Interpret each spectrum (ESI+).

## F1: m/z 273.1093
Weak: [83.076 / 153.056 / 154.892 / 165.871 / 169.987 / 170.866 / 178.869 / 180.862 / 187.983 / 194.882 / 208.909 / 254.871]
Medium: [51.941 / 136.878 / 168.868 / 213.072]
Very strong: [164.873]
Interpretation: Ion formula C14H18NaO4+; adduct and structure open. Another ion of the same compound would help confirm this. Some main peaks are unassigned, so the spectrum may be mixed. Observed at 25.5 min.

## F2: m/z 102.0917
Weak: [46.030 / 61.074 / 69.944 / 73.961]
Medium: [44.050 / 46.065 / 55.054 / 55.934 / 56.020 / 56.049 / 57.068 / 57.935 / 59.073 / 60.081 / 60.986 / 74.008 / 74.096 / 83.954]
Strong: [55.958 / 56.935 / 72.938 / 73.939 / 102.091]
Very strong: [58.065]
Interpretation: Ion formula C5H12NO+; adduct and structure open. Some main peaks are unassigned, so the spectrum may be mixed. Observed at 25.3 min.

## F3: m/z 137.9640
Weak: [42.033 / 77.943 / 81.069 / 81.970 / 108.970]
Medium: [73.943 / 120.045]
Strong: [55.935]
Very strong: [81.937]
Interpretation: Likely inorganic or metal-containing ion. Confidence 0.80. Observed at 25.5 min.

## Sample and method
Organism or sample type: Homo sapiens
Acquired on: 6545 Q-TOF LC/MS
Data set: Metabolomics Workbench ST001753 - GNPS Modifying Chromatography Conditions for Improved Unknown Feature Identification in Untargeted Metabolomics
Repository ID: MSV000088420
